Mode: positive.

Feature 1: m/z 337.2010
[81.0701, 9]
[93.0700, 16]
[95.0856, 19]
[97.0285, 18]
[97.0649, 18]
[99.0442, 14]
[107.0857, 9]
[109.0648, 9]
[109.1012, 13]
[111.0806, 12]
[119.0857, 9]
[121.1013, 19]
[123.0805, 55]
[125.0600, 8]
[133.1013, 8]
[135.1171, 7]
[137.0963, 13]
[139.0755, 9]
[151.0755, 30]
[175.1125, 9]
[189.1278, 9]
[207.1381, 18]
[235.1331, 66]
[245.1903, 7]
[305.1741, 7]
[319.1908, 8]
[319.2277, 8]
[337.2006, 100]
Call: Composition C19H29O5+; not identified further. This scan alone may not settle the call. Retention time: 463 s.
Annotated peaks: m/z 337.2006 C19H29O5+ precursor; m/z 319.1908 C19H27O4+ (H2O lost); m/z 245.1903 C17H25O+ (C2H4O4 lost); m/z 235.1331 C14H19O3+ (C5H10O2 lost); m/z 207.1381 C13H19O2+ (C6H10O3 lost); m/z 189.1278 C13H17O+ (C6H12O4 lost); m/z 175.1125 C12H15O+ (C7H14O4 lost); m/z 151.0755 C9H11O2+ (C10H18O3 lost); m/z 139.0755 C8H11O2+ (C11H18O3 lost); m/z 135.1171 C10H15+; m/z 125.0600 C7H9O2+; m/z 119.0857 C9H11+; m/z 111.0806 C7H11O+; m/z 109.1012 C8H13+; m/z 109.0648 C7H9O+; m/z 107.0857 C8H11+; m/z 99.0442 C5H7O2+; m/z 97.0649 C6H9O+; m/z 97.0285 C5H5O2+; m/z 95.0856 C7H11+; m/z 93.0700 C7H9+; m/z 81.0701 C6H9+

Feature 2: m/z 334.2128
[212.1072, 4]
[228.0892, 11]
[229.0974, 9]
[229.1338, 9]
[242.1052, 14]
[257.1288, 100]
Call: Tentative composition C18H28N3O3+. Retention time: 430 s.
Annotated peaks: m/z 257.1288 C15H17N2O2+ (C3H11NO lost); m/z 229.1338 C14H17N2O+ (C4H11NO2 lost)

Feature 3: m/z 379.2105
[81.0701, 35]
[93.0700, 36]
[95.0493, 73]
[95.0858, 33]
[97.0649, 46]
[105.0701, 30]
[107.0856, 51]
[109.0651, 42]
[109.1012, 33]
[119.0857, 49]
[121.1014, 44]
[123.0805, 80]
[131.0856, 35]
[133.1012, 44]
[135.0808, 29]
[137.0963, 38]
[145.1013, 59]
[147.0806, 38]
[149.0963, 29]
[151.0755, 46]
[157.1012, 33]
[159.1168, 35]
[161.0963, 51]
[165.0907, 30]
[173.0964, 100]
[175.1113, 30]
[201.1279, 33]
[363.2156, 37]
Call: Ion C19H32NaO6+, likely [M+Na]+ of C19H32O6; structure open. This ion alone may not settle the call. Retention time: 432 s.
Annotated peaks: m/z 201.1279 C14H17O+ (C5H15NaO5 lost); m/z 175.1113 C12H15O+; m/z 173.0964 C12H13O+; m/z 165.0907 C10H13O2+; m/z 161.0963 C11H13O+; m/z 159.1168 C12H15+; m/z 157.1012 C12H13+; m/z 151.0755 C9H11O2+; m/z 149.0963 C10H13O+; m/z 147.0806 C10H11O+; m/z 145.1013 C11H13+; m/z 135.0808 C9H11O+; m/z 131.0856 C10H11+; m/z 119.0857 C9H11+; m/z 109.1012 C8H13+; m/z 109.0651 C7H9O+; m/z 107.0856 C8H11+; m/z 105.0701 C8H9+; m/z 97.0649 C6H9O+; m/z 95.0858 C7H11+; m/z 95.0493 C6H7O+; m/z 93.0700 C7H9+; m/z 81.0701 C6H9+

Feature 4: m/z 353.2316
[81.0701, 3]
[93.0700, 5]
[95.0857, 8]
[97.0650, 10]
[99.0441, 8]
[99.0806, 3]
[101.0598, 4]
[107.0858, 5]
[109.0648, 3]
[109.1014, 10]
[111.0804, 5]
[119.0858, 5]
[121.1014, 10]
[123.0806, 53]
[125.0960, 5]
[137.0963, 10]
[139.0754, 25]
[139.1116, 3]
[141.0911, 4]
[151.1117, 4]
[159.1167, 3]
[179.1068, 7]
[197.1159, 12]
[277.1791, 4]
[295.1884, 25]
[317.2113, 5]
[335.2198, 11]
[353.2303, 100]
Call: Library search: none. No formula scored well. Low-mass fragments fit 159.1167 C12H15+, 151.1117 C10H15O+, 141.0911 C8H13O2+, 139.1116 C9H15O+, 139.0754 C8H11O2+, 125.0960 C8H13O+, 119.0858 C9H11+, 111.0804 C7H11O+, 109.1014 C8H13+, 109.0648 C7H9O+, 107.0858 C8H11+, 101.0598 C5H9O2+, 99.0806 C6H11O+, 99.0441 C5H7O2+, 97.0650 C6H9O+, 95.0857 C7H11+, 93.0700 C7H9+, 81.0701 C6H9+. Retention time: 457 s.

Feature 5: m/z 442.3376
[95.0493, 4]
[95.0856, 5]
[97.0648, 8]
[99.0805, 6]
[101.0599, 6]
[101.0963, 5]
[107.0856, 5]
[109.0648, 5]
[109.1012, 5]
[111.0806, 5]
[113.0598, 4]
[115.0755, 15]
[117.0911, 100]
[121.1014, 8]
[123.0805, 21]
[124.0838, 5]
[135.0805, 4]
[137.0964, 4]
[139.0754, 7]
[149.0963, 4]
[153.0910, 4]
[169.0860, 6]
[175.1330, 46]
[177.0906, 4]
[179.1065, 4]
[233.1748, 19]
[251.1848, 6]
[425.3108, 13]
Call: Likely PPG (7), CC(O)COC(C)COC(C)COC(C)COC(C)COC(C)COC(C)CO (C21H44O8, [M+NH4]+). Retention time: 419 s.
Candidates for C21H44O8 [M+NH4]+, with the chance of each: 71% PPG (7), CC(O)COC(C)COC(C)COC(C)COC(C)COC(C)COC(C)CO; 4% CC(O)COCC(C)OCC(C)OCC(C)OCC(C)OCC(C)OCC(C)O; 25% something else
Annotated peaks: m/z 425.3108 C21H45O8+ (NH3 lost); m/z 251.1848 C12H27O5+ (C9H21NO3 lost); m/z 233.1748 C12H25O4+; m/z 179.1065 C11H15O2+; m/z 175.1330 C9H19O3+; m/z 169.0860 C9H13O3+; m/z 153.0910 C9H13O2+; m/z 139.0754 C8H11O2+; m/z 117.0911 C6H13O2+; m/z 115.0755 C6H11O2+; m/z 111.0806 C7H11O+; m/z 109.1012 C8H13+; m/z 109.0648 C7H9O+; m/z 107.0856 C8H11+; m/z 101.0963 C6H13O+; m/z 101.0599 C5H9O2+; m/z 99.0805 C6H11O+; m/z 97.0648 C6H9O+; m/z 95.0856 C7H11+

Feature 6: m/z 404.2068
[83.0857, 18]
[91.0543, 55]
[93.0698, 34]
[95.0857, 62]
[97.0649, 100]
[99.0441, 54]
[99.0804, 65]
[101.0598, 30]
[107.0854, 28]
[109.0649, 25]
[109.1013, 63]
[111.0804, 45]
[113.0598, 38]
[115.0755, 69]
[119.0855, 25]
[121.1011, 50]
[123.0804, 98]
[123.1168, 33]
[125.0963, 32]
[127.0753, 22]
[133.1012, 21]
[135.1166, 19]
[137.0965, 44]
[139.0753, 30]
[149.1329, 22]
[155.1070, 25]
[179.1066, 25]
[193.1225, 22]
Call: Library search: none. Formula candidates: C22H30NO6+ 0.86. Assuming C22H30NO6+: main product ions: 193.1225 C12H17O2+, 179.1066 C11H15O2+, 155.1070 C9H15O2+, 149.1329 C11H17+, 139.0753 C8H11O2+, 135.1166 C10H15+, 127.0753 C7H11O2+, 125.0963 C8H13O+, 123.1168 C9H15+, 119.0855 C9H11+, 115.0755 C6H11O2+, 113.0598 C6H9O2+, 111.0804 C7H11O+, 109.1013 C8H13+, 109.0649 C7H9O+, 107.0854 C8H11+, 101.0598 C5H9O2+, 99.0804 C6H11O+, 99.0441 C5H7O2+, 97.0649 C6H9O+, 95.0857 C7H11+, 93.0698 C7H9+, 91.0543 C7H7+, 83.0857 C6H11+. Retention time: 454 s.

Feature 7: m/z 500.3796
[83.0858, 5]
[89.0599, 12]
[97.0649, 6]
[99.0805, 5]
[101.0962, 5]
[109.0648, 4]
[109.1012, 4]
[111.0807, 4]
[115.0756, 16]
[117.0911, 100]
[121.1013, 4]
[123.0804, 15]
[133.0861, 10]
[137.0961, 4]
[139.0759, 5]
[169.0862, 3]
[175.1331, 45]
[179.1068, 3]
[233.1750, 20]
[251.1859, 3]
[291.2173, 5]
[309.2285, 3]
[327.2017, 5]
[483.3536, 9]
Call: Likely PPG (8), CC(O)COC(C)COC(C)COC(C)COC(C)COC(C)COC(C)COC(C)CO (C24H50O9, [M+NH4]+). Class: Organooxygen compounds. Retention time: 461 s.
Candidates for C24H50O9 [M+NH4]+, with the chance of each: 73% PPG (8), CC(O)COC(C)COC(C)COC(C)COC(C)COC(C)COC(C)COC(C)CO; 5% OCCCOCCCOCCCOCCCOCCCOCCCOCCCOCCCO; 4% CC(O)COC(C)COC(C)COC(C)COCC(C)OCC(C)OCC(C)OCC(C)O; 18% something else
Annotated peaks: m/z 483.3536 C24H51O9+ (NH3 lost); m/z 327.2017 C14H31O8+ (C10H23NO lost); m/z 233.1750 C12H25O4+; m/z 175.1331 C9H19O3+; m/z 139.0759 C8H11O2+; m/z 117.0911 C6H13O2+; m/z 115.0756 C6H11O2+; m/z 101.0962 C6H13O+; m/z 99.0805 C6H11O+; m/z 97.0649 C6H9O+; m/z 89.0599 C4H9O2+ (*COC(C)CO); m/z 83.0858 C6H11+

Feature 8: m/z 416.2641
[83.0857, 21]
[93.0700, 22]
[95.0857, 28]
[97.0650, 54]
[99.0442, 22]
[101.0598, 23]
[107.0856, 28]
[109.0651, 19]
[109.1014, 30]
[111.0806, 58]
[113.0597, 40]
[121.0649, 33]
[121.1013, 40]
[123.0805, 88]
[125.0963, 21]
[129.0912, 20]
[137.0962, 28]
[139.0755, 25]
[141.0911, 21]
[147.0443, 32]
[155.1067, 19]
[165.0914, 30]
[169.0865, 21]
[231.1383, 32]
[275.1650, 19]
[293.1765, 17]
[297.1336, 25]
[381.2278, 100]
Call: Ion C21H38NO7+, likely [M+NH4]+ of C21H34O7; structure open. Retention time: 448 s.
Annotated peaks: m/z 381.2278 C21H33O6+ (H2O + NH3 lost); m/z 169.0865 C9H13O3+; m/z 165.0914 C10H13O2+; m/z 155.1067 C9H15O2+; m/z 147.0443 C9H7O2+; m/z 141.0911 C8H13O2+; m/z 139.0755 C8H11O2+; m/z 129.0912 C7H13O2+; m/z 125.0963 C8H13O+; m/z 121.0649 C8H9O+; m/z 113.0597 C6H9O2+; m/z 111.0806 C7H11O+; m/z 109.1014 C8H13+; m/z 109.0651 C7H9O+; m/z 107.0856 C8H11+; m/z 101.0598 C5H9O2+; m/z 99.0442 C5H7O2+; m/z 97.0650 C6H9O+; m/z 95.0857 C7H11+; m/z 93.0700 C7H9+; m/z 83.0857 C6H11+

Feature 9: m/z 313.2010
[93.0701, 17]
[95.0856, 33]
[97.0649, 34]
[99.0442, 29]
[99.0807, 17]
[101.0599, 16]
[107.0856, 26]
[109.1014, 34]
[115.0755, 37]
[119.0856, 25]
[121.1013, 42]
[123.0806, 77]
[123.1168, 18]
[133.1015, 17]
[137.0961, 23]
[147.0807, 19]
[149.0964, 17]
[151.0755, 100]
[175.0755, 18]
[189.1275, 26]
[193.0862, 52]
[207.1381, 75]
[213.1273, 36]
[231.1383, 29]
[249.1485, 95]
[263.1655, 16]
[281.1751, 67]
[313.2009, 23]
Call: Ion C17H29O5+, likely [M+H]+ of C17H28O5; structure open. Retention time: 420 s.
Candidates for C17H28O5 [M+H]+, with the chance of each: 11% Arteether, CCOC1OC2OC3(C)CCC4C(C)CCC(C1C)C24OO3; 10% methyl 9-(2-methoxy-3,4-dimethyl-5-oxofuran-2-yl)nonanoate, COC(=O)CCCCCCCCC1(OC)OC(=O)C(C)=C1C; 79% something else
Annotated peaks: m/z 313.2009 C17H29O5+ precursor; m/z 281.1751 C16H25O4+ (CH4O lost); m/z 263.1655 C16H23O3+ (CH6O2 lost); m/z 249.1485 C15H21O3+ (C2H8O2 lost); m/z 231.1383 C15H19O2+ (C2H10O3 lost); m/z 213.1273 C15H17O+ (C2H12O4 lost); m/z 207.1381 C13H19O2+ (C4H10O3 lost); m/z 151.0755 C9H11O2+ (C8H18O3 lost); m/z 149.0964 C10H13O+ (C7H16O4 lost); m/z 147.0807 C10H11O+ (C7H18O4 lost); m/z 123.1168 C9H15+ (C8H14O5 lost); m/z 119.0856 C9H11+ (C8H18O5 lost); m/z 115.0755 C6H11O2+ (C11H18O3 lost); m/z 109.1014 C8H13+; m/z 107.0856 C8H11+; m/z 101.0599 C5H9O2+; m/z 99.0807 C6H11O+; m/z 99.0442 C5H7O2+; m/z 97.0649 C6H9O+; m/z 95.0856 C7H11+; m/z 93.0701 C7H9+

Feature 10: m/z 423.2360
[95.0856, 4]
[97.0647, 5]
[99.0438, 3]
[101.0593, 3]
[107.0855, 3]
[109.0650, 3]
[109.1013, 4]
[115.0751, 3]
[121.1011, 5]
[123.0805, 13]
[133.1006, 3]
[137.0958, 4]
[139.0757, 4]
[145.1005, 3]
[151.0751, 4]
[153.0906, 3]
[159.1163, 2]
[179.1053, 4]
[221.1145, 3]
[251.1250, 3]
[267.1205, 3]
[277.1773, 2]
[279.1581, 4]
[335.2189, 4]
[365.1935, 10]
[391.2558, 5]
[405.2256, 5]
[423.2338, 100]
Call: Tentative composition C21H36NaO7+. Retention time: 435 s.
Annotated peaks: m/z 423.2338 C21H36NaO7+ precursor; m/z 405.2256 C21H34NaO6+ (H2O lost); m/z 365.1935 C18H30NaO6+ (C3H6O lost); m/z 335.2189 C18H32NaO4+ (C3H4O3 lost); m/z 277.1773 C15H26NaO3+ (C6H10O4 lost); m/z 267.1205 C12H20NaO5+ (C9H16O2 lost); m/z 251.1250 C12H20NaO4+ (C9H16O3 lost); m/z 221.1145 C11H18NaO3+; m/z 179.1053 C9H16NaO2+; m/z 159.1163 C12H15+; m/z 153.0906 C9H13O2+; m/z 151.0751 C9H11O2+; m/z 145.1005 C11H13+; m/z 139.0757 C8H11O2+; m/z 115.0751 C6H11O2+; m/z 109.1013 C8H13+; m/z 109.0650 C7H9O+; m/z 107.0855 C8H11+; m/z 101.0593 C5H9O2+; m/z 99.0438 C5H7O2+; m/z 97.0647 C6H9O+; m/z 95.0856 C7H11+

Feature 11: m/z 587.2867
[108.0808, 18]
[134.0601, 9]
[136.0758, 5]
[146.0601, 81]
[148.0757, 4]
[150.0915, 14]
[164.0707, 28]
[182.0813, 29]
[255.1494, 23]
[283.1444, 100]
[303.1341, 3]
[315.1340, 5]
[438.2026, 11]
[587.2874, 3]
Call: Ion C33H39N4O6+, likely [M+H]+ of C33H38N4O6; structure open. Class: Tetrapyrroles and derivatives. Retention time: 443 s.
Candidates for C33H38N4O6 [M+H]+, with the chance of each: 12% C=CC1=C(C)C(Cc2[nH]c(C3CC(=O)c4c3[nH]c(Cc3[nH]c(C=O)c(C)c3CCO)c4C)c(CCC(=O)O)c2C)NC1=O; 88% something else
Annotated peaks: m/z 587.2874 C33H39N4O6+ precursor; m/z 438.2026 C24H28N3O5+ (C9H11NO lost); m/z 315.1340 C17H19N2O4+; m/z 283.1444 C17H19N2O2+; m/z 255.1494 C16H19N2O+; m/z 182.0813 C9H12NO3+; m/z 164.0707 C9H10NO2+; m/z 150.0915 C9H12NO+; m/z 146.0601 C9H8NO+; m/z 136.0758 C8H10NO+; m/z 134.0601 C8H8NO+; m/z 108.0808 C7H10N+

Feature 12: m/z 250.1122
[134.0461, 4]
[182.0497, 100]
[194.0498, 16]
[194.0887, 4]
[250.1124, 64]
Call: [M+H]+ of C11H15N5S; best candidate, uncertain: N-(3-methylbut-2-enyl)-2-methylsulfanyl-7H-purin-6-amine, CSc1nc(NCC=C(C)C)c2[nH]cnc2n1. Retention time: 419 s.
Candidates for C11H15N5S [M+H]+, with the chance of each: 60% N-(3-methylbut-2-enyl)-2-methylsulfanyl-7H-purin-6-amine, CSc1nc(NCC=C(C)C)c2[nH]cnc2n1; 40% something else
Annotated peaks: m/z 250.1124 C11H16N5S+ precursor; m/z 194.0498 C7H8N5S+ (C4H8 lost); m/z 182.0497 C6H8N5S+ (C5H8 lost)

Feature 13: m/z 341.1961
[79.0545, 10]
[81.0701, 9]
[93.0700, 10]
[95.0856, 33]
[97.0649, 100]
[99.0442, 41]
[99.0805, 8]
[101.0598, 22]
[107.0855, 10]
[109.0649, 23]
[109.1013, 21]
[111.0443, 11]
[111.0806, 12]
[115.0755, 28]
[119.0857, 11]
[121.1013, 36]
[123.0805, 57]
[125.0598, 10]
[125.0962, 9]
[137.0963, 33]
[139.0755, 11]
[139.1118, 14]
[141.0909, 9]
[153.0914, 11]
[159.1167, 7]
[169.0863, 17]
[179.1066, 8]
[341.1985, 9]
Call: Tentative composition C18H29O6+. Retention time: 418 s.
Annotated peaks: m/z 341.1985 C18H29O6+ precursor; m/z 179.1066 C11H15O2+ (C7H14O4 lost); m/z 169.0863 C9H13O3+ (C9H16O3 lost); m/z 159.1167 C12H15+ (C6H14O6 lost); m/z 153.0914 C9H13O2+ (C9H16O4 lost); m/z 141.0909 C8H13O2+; m/z 139.1118 C9H15O+; m/z 139.0755 C8H11O2+; m/z 125.0962 C8H13O+; m/z 125.0598 C7H9O2+; m/z 119.0857 C9H11+; m/z 115.0755 C6H11O2+; m/z 111.0806 C7H11O+; m/z 111.0443 C6H7O2+; m/z 109.1013 C8H13+; m/z 109.0649 C7H9O+; m/z 107.0855 C8H11+; m/z 101.0598 C5H9O2+; m/z 99.0805 C6H11O+; m/z 99.0442 C5H7O2+; m/z 97.0649 C6H9O+; m/z 95.0856 C7H11+; m/z 93.0700 C7H9+; m/z 81.0701 C6H9+; m/z 79.0545 C6H7+

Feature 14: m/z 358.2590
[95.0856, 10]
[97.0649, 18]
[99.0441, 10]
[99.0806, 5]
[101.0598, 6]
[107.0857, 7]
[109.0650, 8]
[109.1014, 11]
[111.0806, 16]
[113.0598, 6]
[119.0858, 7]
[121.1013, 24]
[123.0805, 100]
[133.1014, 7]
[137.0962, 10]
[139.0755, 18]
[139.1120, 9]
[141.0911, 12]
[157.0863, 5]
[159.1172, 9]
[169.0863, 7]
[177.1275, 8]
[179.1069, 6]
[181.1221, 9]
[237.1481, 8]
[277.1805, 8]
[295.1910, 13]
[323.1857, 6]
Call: Ion C19H36NO5+, likely [M+NH4]+ of C19H32O5; structure open. Retention time: 465 s.
Annotated peaks: m/z 295.1910 C17H27O4+ (C2H9NO lost); m/z 277.1805 C17H25O3+ (C2H11NO2 lost); m/z 181.1221 C11H17O2+ (C8H19NO3 lost); m/z 179.1069 C11H15O2+ (C8H21NO3 lost); m/z 177.1275 C12H17O+ (C7H19NO4 lost); m/z 169.0863 C9H13O3+ (C10H23NO2 lost); m/z 159.1172 C12H15+ (C7H21NO5 lost); m/z 157.0863 C8H13O3+; m/z 141.0911 C8H13O2+; m/z 139.1120 C9H15O+; m/z 139.0755 C8H11O2+; m/z 119.0858 C9H11+; m/z 113.0598 C6H9O2+; m/z 111.0806 C7H11O+; m/z 109.1014 C8H13+; m/z 109.0650 C7H9O+; m/z 107.0857 C8H11+; m/z 101.0598 C5H9O2+; m/z 99.0806 C6H11O+; m/z 99.0441 C5H7O2+; m/z 97.0649 C6H9O+; m/z 95.0856 C7H11+

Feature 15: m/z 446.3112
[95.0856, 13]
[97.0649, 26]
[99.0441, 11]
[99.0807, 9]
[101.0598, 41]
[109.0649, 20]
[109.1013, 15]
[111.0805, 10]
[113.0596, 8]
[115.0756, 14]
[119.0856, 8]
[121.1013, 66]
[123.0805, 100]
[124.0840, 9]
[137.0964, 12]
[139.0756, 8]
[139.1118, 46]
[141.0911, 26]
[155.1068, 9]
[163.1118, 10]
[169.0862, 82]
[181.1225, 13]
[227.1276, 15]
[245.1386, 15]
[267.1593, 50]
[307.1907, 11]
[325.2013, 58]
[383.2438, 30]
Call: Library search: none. Formula candidates: C23H44NO7+ 0.43. Low-mass fragments fit 169.0862 C9H13O3+, 163.1118 C11H15O+, 155.1068 C9H15O2+, 141.0911 C8H13O2+, 139.1118 C9H15O+, 139.0756 C8H11O2+, 119.0856 C9H11+, 115.0756 C6H11O2+, 113.0596 C6H9O2+, 111.0805 C7H11O+, 109.1013 C8H13+, 109.0649 C7H9O+, 101.0598 C5H9O2+, 99.0807 C6H11O+, 99.0441 C5H7O2+, 97.0649 C6H9O+, 95.0856 C7H11+. Retention time: 460 s.

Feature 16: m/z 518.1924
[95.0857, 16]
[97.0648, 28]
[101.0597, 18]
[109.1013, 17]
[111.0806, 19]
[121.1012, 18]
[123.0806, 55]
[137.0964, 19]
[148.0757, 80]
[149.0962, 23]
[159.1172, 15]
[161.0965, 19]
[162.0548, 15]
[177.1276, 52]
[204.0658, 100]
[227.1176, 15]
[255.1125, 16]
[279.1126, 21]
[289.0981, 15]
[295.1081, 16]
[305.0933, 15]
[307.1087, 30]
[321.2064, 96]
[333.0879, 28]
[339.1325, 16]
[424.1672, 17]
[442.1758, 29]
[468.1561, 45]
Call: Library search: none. No formula scored well. Low-mass fragments fit 159.1172 C12H15+, 149.0962 C10H13O+, 111.0806 C7H11O+, 109.1013 C8H13+, 101.0597 C5H9O2+, 97.0648 C6H9O+, 95.0857 C7H11+. Retention time: 458 s.

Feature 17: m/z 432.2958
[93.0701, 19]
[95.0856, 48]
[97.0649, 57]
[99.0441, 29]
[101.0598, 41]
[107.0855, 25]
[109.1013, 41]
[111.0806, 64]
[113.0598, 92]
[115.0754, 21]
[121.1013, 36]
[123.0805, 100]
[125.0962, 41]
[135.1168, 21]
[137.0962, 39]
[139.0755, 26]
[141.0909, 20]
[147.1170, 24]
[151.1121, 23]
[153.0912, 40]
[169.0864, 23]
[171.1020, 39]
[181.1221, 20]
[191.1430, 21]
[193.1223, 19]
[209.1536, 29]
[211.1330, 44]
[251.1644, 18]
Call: Ion C22H42NO7+, likely [M+NH4]+ of C22H38O7; structure open. Retention time: 421 s.
Annotated peaks: m/z 211.1330 C12H19O3+; m/z 209.1536 C13H21O2+; m/z 193.1223 C12H17O2+; m/z 191.1430 C13H19O+; m/z 181.1221 C11H17O2+; m/z 171.1020 C9H15O3+; m/z 169.0864 C9H13O3+; m/z 153.0912 C9H13O2+; m/z 151.1121 C10H15O+; m/z 147.1170 C11H15+; m/z 141.0909 C8H13O2+; m/z 139.0755 C8H11O2+; m/z 135.1168 C10H15+; m/z 125.0962 C8H13O+; m/z 115.0754 C6H11O2+; m/z 113.0598 C6H9O2+; m/z 111.0806 C7H11O+; m/z 109.1013 C8H13+; m/z 107.0855 C8H11+; m/z 101.0598 C5H9O2+; m/z 99.0441 C5H7O2+; m/z 97.0649 C6H9O+; m/z 95.0856 C7H11+; m/z 93.0701 C7H9+

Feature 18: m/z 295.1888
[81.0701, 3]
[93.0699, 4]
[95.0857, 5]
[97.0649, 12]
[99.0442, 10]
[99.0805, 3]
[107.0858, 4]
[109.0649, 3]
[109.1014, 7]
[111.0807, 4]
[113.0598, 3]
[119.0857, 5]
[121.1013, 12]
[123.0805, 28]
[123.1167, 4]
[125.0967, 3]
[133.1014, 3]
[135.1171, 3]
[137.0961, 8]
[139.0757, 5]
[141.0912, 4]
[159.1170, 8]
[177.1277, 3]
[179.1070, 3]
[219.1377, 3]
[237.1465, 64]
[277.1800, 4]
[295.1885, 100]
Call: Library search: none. No formula scored well. Low-mass fragments fit 159.1170 C12H15+, 141.0912 C8H13O2+, 139.0757 C8H11O2+, 123.1167 C9H15+, 119.0857 C9H11+, 111.0807 C7H11O+, 109.1014 C8H13+, 109.0649 C7H9O+, 107.0858 C8H11+, 99.0442 C5H7O2+, 97.0649 C6H9O+, 95.0857 C7H11+, 93.0699 C7H9+. Retention time: 459 s.

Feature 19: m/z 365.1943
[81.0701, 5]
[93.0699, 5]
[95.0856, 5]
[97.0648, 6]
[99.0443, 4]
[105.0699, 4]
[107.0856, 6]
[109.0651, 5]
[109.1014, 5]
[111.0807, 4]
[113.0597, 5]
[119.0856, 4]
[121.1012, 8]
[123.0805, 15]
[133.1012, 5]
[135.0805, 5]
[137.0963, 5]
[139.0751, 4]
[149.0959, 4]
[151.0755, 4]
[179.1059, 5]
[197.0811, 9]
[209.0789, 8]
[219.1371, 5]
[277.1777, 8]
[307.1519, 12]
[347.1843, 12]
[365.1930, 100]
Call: Tentative composition C18H30NaO6+. This scan alone may not settle the call. Retention time: 433 s.
Annotated peaks: m/z 365.1930 C18H30NaO6+ precursor; m/z 347.1843 C18H28NaO5+ (H2O lost); m/z 307.1519 C15H24NaO5+ (C3H6O lost); m/z 277.1777 C15H26NaO3+ (C3H4O3 lost); m/z 209.0789 C9H14NaO4+ (C9H16O2 lost); m/z 197.0811 C10H13O4+ (C8H17NaO2 lost); m/z 179.1059 C11H15O2+ (C7H15NaO4 lost); m/z 151.0755 C9H11O2+; m/z 149.0959 C10H13O+; m/z 139.0751 C8H11O2+; m/z 135.0805 C9H11O+; m/z 119.0856 C9H11+; m/z 113.0597 C6H9O2+; m/z 111.0807 C7H11O+; m/z 109.1014 C8H13+; m/z 109.0651 C7H9O+; m/z 107.0856 C8H11+; m/z 105.0699 C8H9+; m/z 99.0443 C5H7O2+; m/z 97.0648 C6H9O+; m/z 95.0856 C7H11+; m/z 93.0699 C7H9+; m/z 81.0701 C6H9+

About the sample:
Species: Pseudo-nitzschia cuspidata
MS platform: Q Exactive
Treatment: jasmonic acid
Method: Q Exactive
Data set: 220420 PcuspJA EnvMetabOrbi
MassIVE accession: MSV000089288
